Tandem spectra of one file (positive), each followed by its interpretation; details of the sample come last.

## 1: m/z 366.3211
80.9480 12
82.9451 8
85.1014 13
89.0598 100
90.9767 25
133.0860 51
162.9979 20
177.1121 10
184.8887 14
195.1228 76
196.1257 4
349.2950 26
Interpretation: Losses from the precursor: NH3 to 349.2950. Assigned ions: 349.2950 C19H41O5+, 195.1228 C8H19O5+, 85.1014 C6H13+. [M+NH4]+ of C19H40O5; a weak lead is 2-[2-[2-(2-undecoxyethoxy)ethoxy]ethoxy]ethanol, CCCCCCCCCCCOCCOCCOCCOCCO or something close to it. tR 323 s.
Structure candidates for C19H40O5 [M+NH4]+, most likely first: 2-[2-[2-(2-undecoxyethoxy)ethoxy]ethoxy]ethanol, CCCCCCCCCCCOCCOCCOCCOCCO (0.30) | something else (0.70)

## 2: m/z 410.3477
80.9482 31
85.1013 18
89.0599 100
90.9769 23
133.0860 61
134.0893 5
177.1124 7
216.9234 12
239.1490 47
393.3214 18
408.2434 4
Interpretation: Losses from the precursor: NH3 to 393.3214. Main product ions: 239.1490 C10H23O6+, 85.1013 C6H13+. [M+NH4]+ of C21H44O6; a weak lead is 2-[2-[2-[2-(2-undecoxyethoxy)ethoxy]ethoxy]ethoxy]ethanol, CCCCCCCCCCCOCCOCCOCCOCCOCCO or something close to it. tR 323 s.
Structure candidates for C21H44O6 [M+NH4]+, most likely first: 2-[2-[2-[2-(2-undecoxyethoxy)ethoxy]ethoxy]ethoxy]ethanol, CCCCCCCCCCCOCCOCCOCCOCCOCCO (0.37) | CC(C)CCCCCCCCOCCOCCOCCOCCOCCO (0.05) | something else (0.58)

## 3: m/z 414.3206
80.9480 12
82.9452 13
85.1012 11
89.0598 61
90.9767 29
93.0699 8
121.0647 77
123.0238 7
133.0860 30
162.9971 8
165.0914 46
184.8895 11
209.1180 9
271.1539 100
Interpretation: Ion C23H44NO5+, likely [M+NH4]+ of C23H40O5; structure open. tR 324 s.
Structure candidates for C23H40O5 [M+NH4]+, most likely first: CCCCCCC(C)(C)c1ccc(OCCOCCOCCOCCO)cc1 (0.30) | something else (0.70)

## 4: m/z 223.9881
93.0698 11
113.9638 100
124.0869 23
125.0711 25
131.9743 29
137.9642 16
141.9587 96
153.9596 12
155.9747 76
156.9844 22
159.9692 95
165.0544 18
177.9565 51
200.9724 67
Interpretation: Likely inorganic or metal-containing ion. tR 320 s.

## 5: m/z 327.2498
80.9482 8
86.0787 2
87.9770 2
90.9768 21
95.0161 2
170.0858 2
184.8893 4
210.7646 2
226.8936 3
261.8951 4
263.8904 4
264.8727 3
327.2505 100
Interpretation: Composition C17H36NaO4+; not identified further. This ion alone may not settle the call. tR 323 s.

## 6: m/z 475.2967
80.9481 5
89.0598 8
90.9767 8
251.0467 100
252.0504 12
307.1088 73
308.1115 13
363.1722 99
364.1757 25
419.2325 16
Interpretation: Losses from the precursor: C4H8 to 419.2325. Assigned ions: 419.2325 C24H36O4P+, 363.1722 C20H28O4P+, 307.1088 C16H20O4P+, 251.0467 C12H12O4P+. Ion C28H44O4P+, likely [M+H]+ of C28H43O4P; structure open. Likely class: Organic phosphoric acids and derivatives. tR 325 s.
Structure candidates for C28H43O4P [M+H]+, most likely first: bis(2,4-ditert-butylphenyl) hydrogen phosphate, CC(C)(C)c1ccc(OP(=O)(O)Oc2ccc(C(C)(C)C)cc2C(C)(C)C)c(C(C)(C)C)c1 (0.30) | bis(2,6-ditert-butylphenyl) hydrogen phosphate, CC(C)(C)c1cccc(C(C)(C)C)c1OP(=O)(O)Oc1c(C(C)(C)C)cccc1C(C)(C)C (0.07) | CC(C)(C)CC(C)(C)c1ccc(OP(=O)(O)Oc2ccc(C(C)(C)CC(C)(C)C)cc2)cc1 (0.04) | bis(3,5-ditert-butylphenyl) hydrogen phosphate, CC(C)(C)c1cc(OP(=O)(O)Oc2cc(C(C)(C)C)cc(C(C)(C)C)c2)cc(C(C)(C)C)c1 (0.03) | something else (0.56)

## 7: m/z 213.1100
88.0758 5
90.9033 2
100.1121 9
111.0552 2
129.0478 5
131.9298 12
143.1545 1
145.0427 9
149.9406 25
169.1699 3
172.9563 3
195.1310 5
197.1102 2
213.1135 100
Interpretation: Likely inorganic or metal-containing ion. This scan alone may not settle the call. tR 322 s.

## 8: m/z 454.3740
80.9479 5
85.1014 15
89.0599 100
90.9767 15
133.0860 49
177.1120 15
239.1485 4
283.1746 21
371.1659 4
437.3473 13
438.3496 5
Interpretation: Losses from the precursor: NH3 to 437.3473. Assigned ions: 283.1746 C12H27O7+, 133.0860 C6H13O3+, 89.0599 C4H9O2+. [M+NH4]+ of C23H48O7; a weak lead is CCCCCCCCCCCOCCOCCOCCOCCOCCOCCO or something close to it. Likely class: Organooxygen compounds. tR 322 s.
Structure candidates for C23H48O7 [M+NH4]+, most likely first: CCCCCCCCCCCOCCOCCOCCOCCOCCOCCO (0.37) | something else (0.63)

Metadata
Acquired on: Q Exactive
Study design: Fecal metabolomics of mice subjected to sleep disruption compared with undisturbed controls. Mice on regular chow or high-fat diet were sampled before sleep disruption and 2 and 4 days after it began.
Run type: blank
Study: ONR MouseStudy
